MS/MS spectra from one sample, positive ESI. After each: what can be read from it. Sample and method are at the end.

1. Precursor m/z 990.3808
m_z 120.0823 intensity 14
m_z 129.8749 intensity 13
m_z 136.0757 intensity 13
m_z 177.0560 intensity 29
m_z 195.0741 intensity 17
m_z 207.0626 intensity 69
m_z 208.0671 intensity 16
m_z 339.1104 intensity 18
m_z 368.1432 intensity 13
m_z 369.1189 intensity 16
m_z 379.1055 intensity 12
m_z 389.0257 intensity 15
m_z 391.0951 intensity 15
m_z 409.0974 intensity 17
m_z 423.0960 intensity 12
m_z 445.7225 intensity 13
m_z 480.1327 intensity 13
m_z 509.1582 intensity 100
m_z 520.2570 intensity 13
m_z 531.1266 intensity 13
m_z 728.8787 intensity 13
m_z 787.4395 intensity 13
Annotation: Best ion formula, uncertain: C44H64NO24+. This ion alone may not settle the call. tR 5.7 min.

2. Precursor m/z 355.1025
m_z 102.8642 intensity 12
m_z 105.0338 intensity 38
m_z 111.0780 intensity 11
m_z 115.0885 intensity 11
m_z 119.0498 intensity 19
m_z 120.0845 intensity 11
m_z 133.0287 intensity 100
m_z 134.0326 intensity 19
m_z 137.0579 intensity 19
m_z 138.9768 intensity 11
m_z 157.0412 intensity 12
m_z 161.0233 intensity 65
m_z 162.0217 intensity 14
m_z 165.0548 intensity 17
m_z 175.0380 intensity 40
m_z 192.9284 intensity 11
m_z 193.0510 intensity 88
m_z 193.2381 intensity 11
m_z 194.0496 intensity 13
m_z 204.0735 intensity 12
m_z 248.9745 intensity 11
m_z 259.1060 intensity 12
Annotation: Ion formula C16H19O9+; adduct and structure open. tR 5.3 min.

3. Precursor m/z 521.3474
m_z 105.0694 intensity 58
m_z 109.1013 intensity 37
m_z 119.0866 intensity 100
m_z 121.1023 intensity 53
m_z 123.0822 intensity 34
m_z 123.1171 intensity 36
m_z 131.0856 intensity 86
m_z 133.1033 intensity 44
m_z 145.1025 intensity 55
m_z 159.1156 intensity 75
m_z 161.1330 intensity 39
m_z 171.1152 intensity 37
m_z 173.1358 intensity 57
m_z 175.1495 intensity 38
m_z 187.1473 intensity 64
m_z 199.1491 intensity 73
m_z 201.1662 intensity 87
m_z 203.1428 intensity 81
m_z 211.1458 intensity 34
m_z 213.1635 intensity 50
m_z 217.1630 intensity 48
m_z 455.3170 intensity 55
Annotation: Best ion formula, uncertain: C30H49O7+. tR 6.6 min.

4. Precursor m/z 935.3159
m_z 127.0409 intensity 5
m_z 145.0305 intensity 3
m_z 177.0551 intensity 47 annotation C10H9O3+
m_z 178.0598 intensity 5
m_z 199.0354 intensity 3
m_z 243.1759 intensity 2
m_z 339.1061 intensity 8 annotation C14H20NaO8+
m_z 340.1101 intensity 2
m_z 343.0738 intensity 4
m_z 361.0900 intensity 15 annotation C16H18NaO8+
m_z 362.0937 intensity 5
m_z 379.1006 intensity 13 annotation C16H20NaO9+
m_z 479.1523 intensity 100 annotation C21H28NaO11+
m_z 480.1560 intensity 22
m_z 481.1550 intensity 7
m_z 613.1658 intensity 2
m_z 699.1889 intensity 2
m_z 717.1852 intensity 2
m_z 735.2160 intensity 3
m_z 817.2471 intensity 3
m_z 835.2469 intensity 3
m_z 935.3042 intensity 5
Annotation: Best ion formula, uncertain: C42H56NaO22+. Confidence 0.51. tR 5.8 min.

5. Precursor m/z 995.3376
m_z 127.0385 intensity 1
m_z 147.0435 intensity 1
m_z 175.0389 intensity 4
m_z 207.0664 intensity 72
m_z 208.0693 intensity 8
m_z 209.0715 intensity 1
m_z 225.0740 intensity 2
m_z 229.0470 intensity 3
m_z 303.1031 intensity 1
m_z 351.1077 intensity 5 annotation C17H19O8+
m_z 369.1180 intensity 9 annotation C17H21O9+
m_z 370.1220 intensity 2
m_z 373.0887 intensity 1
m_z 391.0993 intensity 24 annotation C17H20NaO9+
m_z 392.1028 intensity 5
m_z 393.1013 intensity 1
m_z 409.1109 intensity 10 annotation C17H22NaO10+
m_z 410.1130 intensity 1
m_z 509.1639 intensity 100
m_z 510.1648 intensity 24
m_z 511.1684 intensity 6
m_z 643.1863 intensity 1
Annotation: Ion C44H60NaO24+, likely [2M+Na]+ of C22H30O12; structure open. This ion alone may not settle the call. Confidence 0.88. tR 5.7 min.

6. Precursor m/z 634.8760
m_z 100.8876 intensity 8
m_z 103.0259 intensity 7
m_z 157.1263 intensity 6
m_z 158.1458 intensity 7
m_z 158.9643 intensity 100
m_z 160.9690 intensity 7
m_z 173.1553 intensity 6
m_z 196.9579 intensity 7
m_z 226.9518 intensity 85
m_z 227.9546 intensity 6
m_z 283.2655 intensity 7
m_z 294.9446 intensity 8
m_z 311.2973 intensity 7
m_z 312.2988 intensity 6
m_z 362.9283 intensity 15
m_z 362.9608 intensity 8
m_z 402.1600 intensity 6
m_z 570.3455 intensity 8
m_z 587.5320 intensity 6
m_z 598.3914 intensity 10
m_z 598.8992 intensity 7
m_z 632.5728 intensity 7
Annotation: Likely inorganic or metal-containing ion. A better scan would help confirm this. Confidence 0.77. tR 13.9 min.

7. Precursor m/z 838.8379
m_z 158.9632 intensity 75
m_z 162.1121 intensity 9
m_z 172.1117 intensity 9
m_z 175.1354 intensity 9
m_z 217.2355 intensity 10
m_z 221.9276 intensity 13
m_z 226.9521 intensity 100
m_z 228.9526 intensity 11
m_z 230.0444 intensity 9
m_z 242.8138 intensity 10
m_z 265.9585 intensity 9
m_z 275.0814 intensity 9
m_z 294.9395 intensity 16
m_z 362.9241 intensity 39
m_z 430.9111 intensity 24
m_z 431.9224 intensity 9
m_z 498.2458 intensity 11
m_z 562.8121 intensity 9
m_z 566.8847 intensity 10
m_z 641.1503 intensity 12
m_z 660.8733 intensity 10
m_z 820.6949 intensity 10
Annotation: Probably not a sample metabolite as such: salt cluster ion, C12H8O20F6Na11+. A better scan would help confirm this. Confidence 0.88. tR 13.4 min.

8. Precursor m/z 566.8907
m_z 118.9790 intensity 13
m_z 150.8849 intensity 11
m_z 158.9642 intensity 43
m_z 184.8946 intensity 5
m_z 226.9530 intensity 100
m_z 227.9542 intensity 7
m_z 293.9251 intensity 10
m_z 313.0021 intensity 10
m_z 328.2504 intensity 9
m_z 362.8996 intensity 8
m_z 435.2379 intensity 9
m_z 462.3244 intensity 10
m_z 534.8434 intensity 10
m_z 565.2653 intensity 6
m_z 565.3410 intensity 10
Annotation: Probably not a sample metabolite as such: salt cluster ion, C8O8F12Na5+. Confidence 0.86. tR 13.8 min.

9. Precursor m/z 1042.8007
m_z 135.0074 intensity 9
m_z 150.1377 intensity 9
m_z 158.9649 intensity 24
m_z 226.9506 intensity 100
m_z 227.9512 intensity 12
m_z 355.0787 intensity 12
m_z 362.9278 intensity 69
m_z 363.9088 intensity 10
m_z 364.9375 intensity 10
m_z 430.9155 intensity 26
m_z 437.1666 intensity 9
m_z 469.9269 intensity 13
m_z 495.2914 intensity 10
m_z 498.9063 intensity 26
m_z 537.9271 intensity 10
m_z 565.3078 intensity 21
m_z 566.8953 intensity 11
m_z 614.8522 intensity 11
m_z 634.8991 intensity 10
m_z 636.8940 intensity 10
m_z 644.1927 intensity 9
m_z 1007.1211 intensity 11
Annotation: Probably not a sample metabolite as such: salt cluster ion, C12H19O31P2Na14+. A better scan would help confirm this. Confidence 0.90. tR 13.5 min.

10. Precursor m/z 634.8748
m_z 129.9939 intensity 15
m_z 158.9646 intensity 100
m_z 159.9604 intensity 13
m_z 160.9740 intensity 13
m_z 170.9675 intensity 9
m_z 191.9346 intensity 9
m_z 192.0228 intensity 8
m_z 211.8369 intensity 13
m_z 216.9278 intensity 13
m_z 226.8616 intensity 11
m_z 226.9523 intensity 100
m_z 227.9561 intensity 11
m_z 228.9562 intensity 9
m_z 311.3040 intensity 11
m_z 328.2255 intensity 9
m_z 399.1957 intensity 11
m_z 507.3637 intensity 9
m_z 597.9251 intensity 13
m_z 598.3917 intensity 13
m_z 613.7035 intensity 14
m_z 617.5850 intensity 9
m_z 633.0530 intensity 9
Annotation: Likely inorganic or metal-containing ion. Confidence 0.65. tR 12.9 min.

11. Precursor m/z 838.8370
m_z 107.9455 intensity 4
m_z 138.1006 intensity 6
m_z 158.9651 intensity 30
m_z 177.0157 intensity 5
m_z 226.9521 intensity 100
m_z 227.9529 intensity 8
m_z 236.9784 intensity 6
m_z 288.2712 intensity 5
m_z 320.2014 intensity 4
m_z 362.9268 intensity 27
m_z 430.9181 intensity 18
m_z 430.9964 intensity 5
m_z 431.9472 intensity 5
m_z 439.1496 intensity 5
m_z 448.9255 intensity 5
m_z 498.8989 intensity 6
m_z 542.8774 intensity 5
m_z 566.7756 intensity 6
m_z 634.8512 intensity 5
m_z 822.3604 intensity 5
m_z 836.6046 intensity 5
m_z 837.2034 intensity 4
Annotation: Probably not a sample metabolite as such: salt cluster ion, C12H12O24Na13+. A better scan would help confirm this. Confidence 0.70. tR 13.9 min.

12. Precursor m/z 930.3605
m_z 127.0379 intensity 2
m_z 145.0289 intensity 4 annotation C9H5O2+
m_z 177.0549 intensity 62 annotation C10H9O3+
m_z 178.0571 intensity 6
m_z 195.0640 intensity 4
m_z 199.0370 intensity 4
m_z 217.0383 intensity 1
m_z 243.0630 intensity 1
m_z 303.1041 intensity 2
m_z 321.0953 intensity 8
m_z 339.1070 intensity 19 annotation C16H19O8+
m_z 340.1095 intensity 3
m_z 341.1134 intensity 2
m_z 361.0876 intensity 18
m_z 379.0990 intensity 11
m_z 476.1490 intensity 1
m_z 476.6530 intensity 1
m_z 479.1519 intensity 100 annotation C33H21NO3+•
m_z 480.1544 intensity 7
m_z 495.1139 intensity 2
m_z 613.1743 intensity 2
m_z 833.2433 intensity 1
Annotation: Ion C42H60NO22+, likely [2M+NH4]+ of C21H28O11; structure open. This ion alone may not settle the call. Confidence 0.86. tR 5.7 min.

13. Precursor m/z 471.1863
m_z 117.0342 intensity 6 annotation C8H5O+
m_z 118.0365 intensity 3
m_z 121.1006 intensity 3
m_z 134.0355 intensity 3
m_z 144.0625 intensity 3
m_z 144.9115 intensity 3
m_z 145.0290 intensity 39 annotation C9H5O2+
m_z 145.0702 intensity 3
m_z 146.0296 intensity 6
m_z 149.0594 intensity 5 annotation C9H9O2+
m_z 161.0646 intensity 3
m_z 175.0720 intensity 3
m_z 177.0543 intensity 100 annotation C10H9O3+
m_z 178.0586 intensity 16
m_z 182.8380 intensity 3
m_z 187.0821 intensity 3
m_z 219.0343 intensity 3
m_z 231.0566 intensity 3
m_z 233.0090 intensity 4
m_z 320.0731 intensity 3
m_z 326.1138 intensity 3
m_z 339.1120 intensity 4
Annotation: Best ion formula, uncertain: C22H31O11+. Confidence 0.57. tR 6.0 min.

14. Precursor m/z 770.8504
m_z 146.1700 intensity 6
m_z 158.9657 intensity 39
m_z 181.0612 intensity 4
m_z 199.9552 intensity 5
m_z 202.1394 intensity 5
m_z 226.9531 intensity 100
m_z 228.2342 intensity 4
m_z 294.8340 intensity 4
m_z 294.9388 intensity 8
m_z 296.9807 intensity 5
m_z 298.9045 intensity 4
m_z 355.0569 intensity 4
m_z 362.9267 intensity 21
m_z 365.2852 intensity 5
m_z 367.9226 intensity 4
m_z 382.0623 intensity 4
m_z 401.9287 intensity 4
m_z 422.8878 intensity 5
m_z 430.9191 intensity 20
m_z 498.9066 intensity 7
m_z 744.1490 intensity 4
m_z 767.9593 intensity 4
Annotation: Probably not a sample metabolite as such: salt cluster ion, C11H7O18F6Na10+. Confidence 0.90. tR 14.0 min.

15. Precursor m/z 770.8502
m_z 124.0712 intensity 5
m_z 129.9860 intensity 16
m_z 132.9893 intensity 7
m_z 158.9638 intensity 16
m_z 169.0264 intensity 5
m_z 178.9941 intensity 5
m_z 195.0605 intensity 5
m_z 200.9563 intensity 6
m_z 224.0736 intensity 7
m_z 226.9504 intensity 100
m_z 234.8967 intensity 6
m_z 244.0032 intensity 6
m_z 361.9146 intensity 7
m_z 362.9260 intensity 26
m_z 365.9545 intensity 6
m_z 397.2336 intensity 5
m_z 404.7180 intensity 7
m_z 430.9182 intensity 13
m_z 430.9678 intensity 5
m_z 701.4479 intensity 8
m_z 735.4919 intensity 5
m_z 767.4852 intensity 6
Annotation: Probably not a sample metabolite as such: salt cluster ion, C11H7O18F6Na10+. A better scan would help confirm this. Confidence 0.80. tR 13.2 min.

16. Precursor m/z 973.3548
m_z 119.0497 intensity 1
m_z 127.0383 intensity 4
m_z 147.0441 intensity 1
m_z 175.0393 intensity 13 annotation C10H7O3+
m_z 176.0421 intensity 2
m_z 177.0536 intensity 1
m_z 207.0658 intensity 100 annotation C11H11O4+
m_z 208.0676 intensity 12
m_z 209.0715 intensity 2
m_z 225.0752 intensity 5 annotation C11H13O5+
m_z 261.0695 intensity 1
m_z 263.0940 intensity 1
m_z 273.0655 intensity 1
m_z 291.0894 intensity 2
m_z 303.0793 intensity 1
m_z 351.1065 intensity 13 annotation C17H19O8+
m_z 352.1093 intensity 2
m_z 369.1189 intensity 38 annotation C17H21O9+
m_z 370.1219 intensity 8
m_z 371.1200 intensity 2
Annotation: Best ion formula, uncertain: C44H61O24+. This ion alone may not settle the call. Confidence 0.72. tR 5.7 min.

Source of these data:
Organism: Psychotria gracilenta
Instrument: impact
Preparation in this study: Plant extracts analysed at 10x, 20x or 100x dilution by LC-MS/MS on a Bruker impact QTOF.
Dose: 10x dilution
Material: plant extract
Study: Psychotria Plant Extracts
Tags: Psychotria, Plant
Repository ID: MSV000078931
